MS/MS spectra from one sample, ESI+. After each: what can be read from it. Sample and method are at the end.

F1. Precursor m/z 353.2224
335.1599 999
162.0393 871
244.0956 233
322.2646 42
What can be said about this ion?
Best ion formula, uncertain: C22H29N2O2+. A better scan would help confirm this. Some main peaks are unassigned, so the spectrum may be mixed. Elutes at 7.4 min.

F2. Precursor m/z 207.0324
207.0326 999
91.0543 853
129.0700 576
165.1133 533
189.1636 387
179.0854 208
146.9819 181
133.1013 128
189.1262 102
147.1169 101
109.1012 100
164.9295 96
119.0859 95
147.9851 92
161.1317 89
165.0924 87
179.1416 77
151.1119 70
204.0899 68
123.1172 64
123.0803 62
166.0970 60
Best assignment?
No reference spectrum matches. Formula: undetermined. Low-mass fragments fit 91.0543 C7H7+. Elutes at 7.5 min.

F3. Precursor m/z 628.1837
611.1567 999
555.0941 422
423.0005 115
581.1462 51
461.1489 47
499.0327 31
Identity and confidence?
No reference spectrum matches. Tentative formulas, best first: C22H34N3O18+, score 0.62; C25H35NNaO16+, score 0.19. If C22H34N3O18+: peaks explained: 611.1567 C22H31N2O18+, 581.1462 C21H29N2O17+, 555.0941 C18H23N2O18+, 423.0005 C8H11N2O18+. Neutral losses: NH3 to 611.1567. Elutes at 7.6 min.

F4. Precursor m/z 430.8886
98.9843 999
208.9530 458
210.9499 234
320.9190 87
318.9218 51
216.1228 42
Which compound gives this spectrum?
Reads as inorganic or metal-containing ion. Elutes at 7.7 min.

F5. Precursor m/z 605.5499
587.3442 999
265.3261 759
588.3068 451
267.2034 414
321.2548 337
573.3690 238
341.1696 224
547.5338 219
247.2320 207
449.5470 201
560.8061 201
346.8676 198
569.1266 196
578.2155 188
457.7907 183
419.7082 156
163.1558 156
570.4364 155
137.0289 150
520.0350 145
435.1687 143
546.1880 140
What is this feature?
Composition C39H73O4+; not identified further. A better scan would help confirm this. Elutes at 7.8 min.

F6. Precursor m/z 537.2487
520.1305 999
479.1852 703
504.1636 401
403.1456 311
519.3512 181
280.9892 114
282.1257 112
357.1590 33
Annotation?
Reads as siloxane background ion. A better scan would help confirm this. Elutes at 7.9 min.

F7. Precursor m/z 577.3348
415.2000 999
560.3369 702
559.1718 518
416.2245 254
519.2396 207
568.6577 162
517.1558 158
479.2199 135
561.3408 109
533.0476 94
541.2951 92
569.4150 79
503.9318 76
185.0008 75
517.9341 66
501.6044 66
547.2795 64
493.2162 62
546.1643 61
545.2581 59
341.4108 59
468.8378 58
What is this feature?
Best ion formula, uncertain: C30H50NaO9+. A better scan would help confirm this. Elutes at 7.9 min.

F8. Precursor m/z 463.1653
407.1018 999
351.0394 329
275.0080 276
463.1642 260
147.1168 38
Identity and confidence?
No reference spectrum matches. Tentative formulas, best first: C20H33O8P2+, score 0.41. Neutral losses: C4H8 to 407.1018. Elutes at 8.0 min.

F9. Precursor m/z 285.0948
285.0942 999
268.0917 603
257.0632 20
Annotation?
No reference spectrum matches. Tentative formulas, best first: C17H17O2S+, score 0.53; C11H18NaO7+, score 0.37. If right, neutral C17H16O2S, [M+H]+. Elutes at 8.0 min.

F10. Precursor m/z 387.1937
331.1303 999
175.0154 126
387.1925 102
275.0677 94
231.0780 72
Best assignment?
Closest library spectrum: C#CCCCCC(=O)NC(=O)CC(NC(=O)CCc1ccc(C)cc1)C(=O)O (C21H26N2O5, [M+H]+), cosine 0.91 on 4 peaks; too weak to name it. Tentative formulas, best first: C19H32O6P+, score 0.56. If C19H32O6P+: peaks explained: 331.1303 C15H24O6P+, 275.0677 C11H16O6P+, 231.0780 C10H16O4P+, 175.0154 C6H8O4P+. Neutral losses: C4H8 to 331.1303. Elutes at 8.0 min.

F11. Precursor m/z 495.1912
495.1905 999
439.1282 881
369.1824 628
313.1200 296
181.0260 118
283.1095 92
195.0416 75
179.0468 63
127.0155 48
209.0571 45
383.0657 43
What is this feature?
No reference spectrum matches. Tentative formulas, best first: C21H37O9P2+, score 0.86. If right, neutral C21H36O9P2, [M+H]+. If C21H37O9P2+: fragments: 439.1282 C17H29O9P2+, 383.0657 C13H21O9P2+, 369.1824 C19H30O5P+, 313.1200 C15H22O5P+, 283.1095 C14H20O4P+, 209.0571 C7H14O5P+, 195.0416 C6H12O5P+, 181.0260 C5H10O5P+, 179.0468 C6H12O4P+, 127.0155 C2H8O4P+. Neutral losses: C4H8 to 439.1282. Elutes at 8.1 min.

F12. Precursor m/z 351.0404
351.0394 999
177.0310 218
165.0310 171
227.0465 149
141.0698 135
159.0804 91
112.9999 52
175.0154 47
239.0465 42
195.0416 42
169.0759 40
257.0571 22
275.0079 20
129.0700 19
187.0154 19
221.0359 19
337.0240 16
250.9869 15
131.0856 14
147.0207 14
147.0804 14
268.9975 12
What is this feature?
Reads as calcium adduct ion (CaC14H15O8+). Elutes at 8.4 min.

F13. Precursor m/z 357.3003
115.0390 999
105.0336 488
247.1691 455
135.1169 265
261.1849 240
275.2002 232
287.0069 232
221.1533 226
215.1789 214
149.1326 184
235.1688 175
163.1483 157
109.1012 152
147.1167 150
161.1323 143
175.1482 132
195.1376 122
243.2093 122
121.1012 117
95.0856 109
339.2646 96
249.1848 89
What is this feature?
Best ion formula, uncertain: C21H41O4+. Elutes at 8.4 min.
Peak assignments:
- 195.1376 C12H19O2+
- 175.1482 C13H19+
- 163.1483 C12H19+
- 161.1323 C12H17+
- 149.1326 C11H17+
- 147.1167 C11H15+
- 135.1169 C10H15+
- 121.1012 C9H13+
- 115.0390 C5H7O3+
- 109.1012 C8H13+
- 105.0336 C7H5O+
- 95.0856 C7H11+

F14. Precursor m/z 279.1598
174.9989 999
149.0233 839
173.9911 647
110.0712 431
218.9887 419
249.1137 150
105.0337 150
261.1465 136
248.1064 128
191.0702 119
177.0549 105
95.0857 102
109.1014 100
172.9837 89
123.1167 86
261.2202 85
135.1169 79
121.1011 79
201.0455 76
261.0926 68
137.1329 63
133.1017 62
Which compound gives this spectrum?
Best ion formula, uncertain: C16H23O4+. Elutes at 8.5 min.

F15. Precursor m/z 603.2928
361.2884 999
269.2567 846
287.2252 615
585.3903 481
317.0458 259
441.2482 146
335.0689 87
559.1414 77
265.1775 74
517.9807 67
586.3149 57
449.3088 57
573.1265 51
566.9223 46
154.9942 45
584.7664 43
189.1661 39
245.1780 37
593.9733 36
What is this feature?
Best ion formula, uncertain: C29H48O11P+. A better scan would help confirm this. Some main peaks are unassigned, so the spectrum may be mixed. Elutes at 8.6 min.

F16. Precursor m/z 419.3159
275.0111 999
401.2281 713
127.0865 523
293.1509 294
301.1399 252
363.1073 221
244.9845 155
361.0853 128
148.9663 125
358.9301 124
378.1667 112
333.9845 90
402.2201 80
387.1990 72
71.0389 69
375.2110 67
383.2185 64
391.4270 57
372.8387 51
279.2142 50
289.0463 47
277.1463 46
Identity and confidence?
Best ion formula, uncertain: C26H43O4+. A better scan would help confirm this. Some main peaks are unassigned, so the spectrum may be mixed. Elutes at 8.8 min.

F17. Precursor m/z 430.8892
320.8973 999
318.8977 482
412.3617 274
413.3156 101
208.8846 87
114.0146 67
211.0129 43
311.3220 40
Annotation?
Reads as inorganic or metal-containing ion. A better scan would help confirm this. Elutes at 8.8 min.

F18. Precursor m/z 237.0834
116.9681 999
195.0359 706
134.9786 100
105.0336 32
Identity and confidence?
Reads as calcium adduct ion (CaC8H21O3S+). Elutes at 8.9 min.

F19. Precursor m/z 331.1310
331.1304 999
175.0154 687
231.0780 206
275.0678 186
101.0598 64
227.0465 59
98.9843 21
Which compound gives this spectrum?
Best ion formula, uncertain: C15H24O6P+. Elutes at 8.9 min.
Structure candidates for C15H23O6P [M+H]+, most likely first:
- CCCCOP(=O)(OCC1(CO)COC1)Oc1ccccc1 (in silico): 0.15
- not listed: 0.85
Peak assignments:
- 331.1304 C15H24O6P+ precursor
- 275.0678 C11H16O6P+ (C4H8 lost)
- 231.0780 C10H16O4P+
- 227.0465 C10H12O4P+
- 175.0154 C6H8O4P+
- 101.0598 C5H9O2+

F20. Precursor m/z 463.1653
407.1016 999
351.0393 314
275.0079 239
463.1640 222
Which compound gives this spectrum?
Best ion formula, uncertain: C20H33O8P2+. A better scan would help confirm this. Elutes at 9.0 min.
Structure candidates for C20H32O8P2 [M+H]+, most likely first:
- COP1(=O)OCC2(CO1)COP(=O)(Oc1ccc(C(C)(C)C)cc1C(C)(C)C)OC2 (in silico): 0.10
- not listed: 0.90
Peak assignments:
- 463.1640 C20H33O8P2+ precursor
- 407.1016 C16H25O8P2+ (C4H8 lost)
- 351.0393 C12H17O8P2+
- 275.0079 C6H13O8P2+

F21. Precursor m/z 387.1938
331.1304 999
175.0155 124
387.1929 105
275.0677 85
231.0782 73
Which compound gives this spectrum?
Best ion formula, uncertain: C21H27N2O5+. A better scan would help confirm this. Elutes at 9.1 min.

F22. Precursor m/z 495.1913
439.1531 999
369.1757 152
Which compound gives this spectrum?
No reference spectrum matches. Tentative formulas, best first: C22H31N4O7S+, score 0.08. Elutes at 9.2 min.

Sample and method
Organism: Homo sapiens
Acquired on: LTQ Orbitrap Velos
Sample: material: cultured lung cells, lipid extract; method: lipidomics LC-MS/MS, positive mode, C18 column, LTQ Orbitrap Velos; treatment: mock infection; strain: Calu-3; extract: MPLEx chloroform/methanol, organic phase (lipids); time: 36 h
Title: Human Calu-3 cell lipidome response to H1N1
